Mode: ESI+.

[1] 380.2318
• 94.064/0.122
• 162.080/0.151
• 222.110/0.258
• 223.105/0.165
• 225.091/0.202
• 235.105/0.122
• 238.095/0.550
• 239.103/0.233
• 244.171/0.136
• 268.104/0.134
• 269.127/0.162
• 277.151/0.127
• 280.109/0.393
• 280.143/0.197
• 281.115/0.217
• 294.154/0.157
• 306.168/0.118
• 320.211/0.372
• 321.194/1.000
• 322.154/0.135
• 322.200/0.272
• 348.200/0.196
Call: C23H30N3O2+; most likely C23H29N3O2 as [M+H]+. No structure assigned. A better scan would help confirm this. Confidence 0.86. Retention time: 190 s.
Peak assignments: 322.154 = C19H20N3O2+ (loss of C4H10); 321.194 = C21H25N2O+ (loss of C2H5NO); 320.211 = C21H26N3+ (loss of C2H4O2); 280.143 = C17H18N3O+; 280.109 = C16H14N3O2+; 269.127 = C16H17N2O2+; 244.171 = C16H22NO+; 238.095 = C14H12N3O+; 225.091 = C15H13O2+; 94.064 = C6H8N+

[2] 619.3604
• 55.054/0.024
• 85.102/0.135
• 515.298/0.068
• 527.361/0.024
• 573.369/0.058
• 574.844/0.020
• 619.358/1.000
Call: Small ions: 85.102 C6H13+, 55.054 C4H7+. Retention time: 183 s.

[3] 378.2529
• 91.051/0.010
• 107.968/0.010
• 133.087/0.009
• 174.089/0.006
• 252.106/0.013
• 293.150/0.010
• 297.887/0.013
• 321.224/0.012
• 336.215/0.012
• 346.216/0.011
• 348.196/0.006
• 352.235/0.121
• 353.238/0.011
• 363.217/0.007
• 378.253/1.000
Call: Best ion formula, uncertain: C24H32N3O+. A better scan would help confirm this. Confidence 0.83. Retention time: 207 s.
Peak assignments: 378.253 = C24H32N3O+ (precursor); 352.235 = C22H30N3O+ (loss of C2H2); 174.089 = C11H12NO+
Possible structures for C24H31N3O [M+H]+ (probability): 11% CCCCCCC1CCCC2=NC(=Cc3[nH]c(-c4ccc[nH]4)cc3OC)C=C21; 89% other

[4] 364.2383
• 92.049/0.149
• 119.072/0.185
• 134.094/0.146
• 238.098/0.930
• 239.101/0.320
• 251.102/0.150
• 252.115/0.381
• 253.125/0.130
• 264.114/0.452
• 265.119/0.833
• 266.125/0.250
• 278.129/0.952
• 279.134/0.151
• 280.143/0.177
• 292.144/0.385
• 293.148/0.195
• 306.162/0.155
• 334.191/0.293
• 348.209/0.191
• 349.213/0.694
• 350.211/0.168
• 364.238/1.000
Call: Best ion formula, uncertain: C23H30N3O+. A better scan would help confirm this. Confidence 0.87. Retention time: 153 s.
Peak assignments: 364.238 = C23H30N3O+ (precursor); 348.209 = C22H26N3O+ (loss of CH4); 334.191 = C21H24N3O+ (loss of C2H6); 292.144 = C18H18N3O+ (loss of C5H12); 280.143 = C17H18N3O+ (loss of C6H12); 278.129 = C17H16N3O+ (loss of C6H14); 264.114 = C16H14N3O+; 252.115 = C15H14N3O+; 238.098 = C14H12N3O+; 92.049 = C6H6N+

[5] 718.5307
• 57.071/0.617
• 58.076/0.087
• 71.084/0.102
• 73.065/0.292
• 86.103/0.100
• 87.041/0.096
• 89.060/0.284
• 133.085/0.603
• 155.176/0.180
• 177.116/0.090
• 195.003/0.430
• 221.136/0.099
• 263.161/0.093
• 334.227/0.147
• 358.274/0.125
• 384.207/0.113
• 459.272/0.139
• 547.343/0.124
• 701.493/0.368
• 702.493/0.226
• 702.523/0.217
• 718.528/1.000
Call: Best ion formula, uncertain: C35H76NO13+. A better scan would help confirm this. Confidence 0.73. Retention time: 144 s.
Peak assignments: 718.528 = C35H76NO13+ (precursor); 702.493 = C34H72NO13+ (loss of CH4); 358.274 = C23H36NO2+; 263.161 = C16H23O3+; 221.136 = C10H21O5+; 133.085 = C6H13O3+; 89.060 = C4H9O2+; 73.065 = C4H9O+; 71.084 = C5H11+; 57.071 = C4H9+

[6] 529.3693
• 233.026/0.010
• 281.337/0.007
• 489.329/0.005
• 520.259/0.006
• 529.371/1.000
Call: Best ion formula, uncertain: C29H53O8+. This ion alone may not settle the call. Retention time: 162 s.

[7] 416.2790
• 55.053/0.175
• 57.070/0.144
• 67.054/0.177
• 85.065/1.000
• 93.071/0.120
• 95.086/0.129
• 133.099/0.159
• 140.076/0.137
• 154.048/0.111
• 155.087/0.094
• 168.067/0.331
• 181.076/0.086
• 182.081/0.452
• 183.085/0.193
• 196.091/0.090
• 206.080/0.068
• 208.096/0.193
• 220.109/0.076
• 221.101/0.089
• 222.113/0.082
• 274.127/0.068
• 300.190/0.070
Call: C25H38NO4+; most likely C25H37NO4 as [M+H]+. No structure assigned. Confidence 0.90. Retention time: 158 s.
Peak assignments: 222.113 = C12H16NO3+; 208.096 = C11H14NO3+; 206.080 = C11H12NO3+; 182.081 = C9H12NO3+; 154.048 = C7H8NO3+; 133.099 = C10H13+; 95.086 = C7H11+; 85.065 = C5H9O+; 67.054 = C5H7+; 57.070 = C4H9+; 55.053 = C4H7+
Possible structures for C25H37NO4 [M+H]+ (probability): 35% Piericidin-A1-CD, CC=C(C)C(O)C(C)C=C(C)C=CCC(C)=CCc1[nH]c(OC)c(OC)c(=O)c1C; 19% CC=CC(OC)C(C)C=C(C)C=CCC(C)=CCc1[nH]c(OC)c(OC)c(=O)c1C; 16% CC=C(C)C(O)C(C)C=C(C)CC=CC(C)=CCc1nc(OC)c(OC)c(O)c1C; 5% CC=C(C)C(O)C(C)C=CC(C)=CCC(C)=CCc1[nH]c(OC)c(OC)c(=O)c1C; 3% COc1[nH]c(CC=C(C)CC=CC(C)=CC(C)C=CC(C)OC)c(C)c(=O)c1OC; 22% other

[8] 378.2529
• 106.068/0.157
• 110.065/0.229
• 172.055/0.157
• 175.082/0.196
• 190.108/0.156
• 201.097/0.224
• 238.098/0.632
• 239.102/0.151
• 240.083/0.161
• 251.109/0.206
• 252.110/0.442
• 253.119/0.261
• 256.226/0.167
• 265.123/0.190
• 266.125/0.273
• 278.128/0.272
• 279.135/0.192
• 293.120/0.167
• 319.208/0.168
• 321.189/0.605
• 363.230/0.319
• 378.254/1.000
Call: Best ion formula, uncertain: C24H32N3O+. A better scan would help confirm this. Retention time: 238 s.

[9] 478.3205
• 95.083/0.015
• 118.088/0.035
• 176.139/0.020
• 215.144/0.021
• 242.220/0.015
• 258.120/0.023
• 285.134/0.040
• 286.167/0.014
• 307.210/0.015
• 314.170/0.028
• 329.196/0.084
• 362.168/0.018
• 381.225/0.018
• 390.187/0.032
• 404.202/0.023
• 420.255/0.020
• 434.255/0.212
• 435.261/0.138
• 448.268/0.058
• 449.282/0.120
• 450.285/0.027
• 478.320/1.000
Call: C33H40N3+; most likely C33H39N3 as [M+H]+. No structure assigned. A better scan would help confirm this. Confidence 0.76. Retention time: 186 s.
Peak assignments: 478.320 = C33H40N3+ (precursor); 434.255 = C30H32N3+ (loss of C3H8)
Possible structures (probability): 34% CCN=C1C=CC(=C(c2ccc(N(CC)CC)cc2)c2ccc(N(CC)CC)cc2)c2ccccc21 as [M+H]+; 12% cascade blue, CCNc1cc(C(=C2C=CC(=[N+](CC)CC)C=C2)c2ccc(N(CC)CC)cc2)cc2ccccc12 as [M]+; 54% other

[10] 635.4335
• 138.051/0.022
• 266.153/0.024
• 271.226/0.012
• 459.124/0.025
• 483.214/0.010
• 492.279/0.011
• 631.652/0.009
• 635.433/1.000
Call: Best ion formula, uncertain: C31H64NaO11+. This ion alone may not settle the call. Retention time: 146 s.

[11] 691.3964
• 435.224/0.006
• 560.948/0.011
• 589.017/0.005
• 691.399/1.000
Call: Best ion formula, uncertain: C40H60KO7+. This ion alone may not settle the call. Retention time: 194 s.

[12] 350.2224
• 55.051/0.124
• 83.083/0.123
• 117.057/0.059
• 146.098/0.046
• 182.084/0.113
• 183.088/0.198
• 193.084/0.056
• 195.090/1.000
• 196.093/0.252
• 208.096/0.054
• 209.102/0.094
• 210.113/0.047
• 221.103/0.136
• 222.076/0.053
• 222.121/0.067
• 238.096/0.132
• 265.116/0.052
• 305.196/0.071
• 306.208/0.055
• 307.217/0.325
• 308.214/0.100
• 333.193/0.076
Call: Best ion formula, uncertain: C22H28N3O+. Confidence 0.57. Retention time: 137 s.
Peak assignments: 333.193 = C22H25N2O+ (loss of NH3); 308.214 = C20H26N3+ (loss of C2H2O); 307.217 = C21H27N2+ (loss of HNCO); 238.096 = C14H12N3O+; 195.090 = C13H11N2+
Possible structures for C22H27N3O [M+H]+ (probability): 33% O=C(CC1CCCC1)N1CCC2(CC1)Nc1ccccc1-n1cccc12; 67% other

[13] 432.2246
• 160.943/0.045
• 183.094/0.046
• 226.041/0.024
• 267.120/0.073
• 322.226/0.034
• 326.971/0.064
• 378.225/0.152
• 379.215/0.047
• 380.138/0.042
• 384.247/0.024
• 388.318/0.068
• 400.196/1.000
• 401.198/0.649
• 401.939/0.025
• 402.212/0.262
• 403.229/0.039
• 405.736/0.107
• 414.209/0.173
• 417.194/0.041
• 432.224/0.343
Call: Losses from the precursor: CH2O to 402.212, CH4O to 400.196. Retention time: 153 s.

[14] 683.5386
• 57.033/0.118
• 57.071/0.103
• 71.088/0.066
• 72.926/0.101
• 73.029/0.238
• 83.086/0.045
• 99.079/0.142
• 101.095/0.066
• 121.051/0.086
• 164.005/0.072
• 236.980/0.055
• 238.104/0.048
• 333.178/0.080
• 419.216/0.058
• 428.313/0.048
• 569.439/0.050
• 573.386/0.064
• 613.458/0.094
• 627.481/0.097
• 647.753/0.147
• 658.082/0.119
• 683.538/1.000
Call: Losses from the precursor: C4H8 to 627.481. Small ions: 83.086 C6H11+, 73.029 C3H5O2+, 57.071 C4H9+, 57.033 C3H5O+. Retention time: 212 s.

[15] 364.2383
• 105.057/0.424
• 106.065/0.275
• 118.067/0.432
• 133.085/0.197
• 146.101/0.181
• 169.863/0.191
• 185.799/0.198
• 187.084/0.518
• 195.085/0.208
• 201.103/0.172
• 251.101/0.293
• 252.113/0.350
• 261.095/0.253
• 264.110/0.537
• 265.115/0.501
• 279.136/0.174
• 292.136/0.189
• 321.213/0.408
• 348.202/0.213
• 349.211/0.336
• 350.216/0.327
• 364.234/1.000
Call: Best ion formula, uncertain: C23H30N3O+. A better scan would help confirm this. Some main peaks are unassigned, so the spectrum may be mixed. Retention time: 250 s.

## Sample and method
Source: Antarctic bacteria
Acquired on: Agilent QTOF
Preparation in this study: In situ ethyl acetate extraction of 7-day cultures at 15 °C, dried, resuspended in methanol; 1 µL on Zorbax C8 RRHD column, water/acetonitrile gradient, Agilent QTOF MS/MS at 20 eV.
Medium: ISP4
Treatment: untreated control
Data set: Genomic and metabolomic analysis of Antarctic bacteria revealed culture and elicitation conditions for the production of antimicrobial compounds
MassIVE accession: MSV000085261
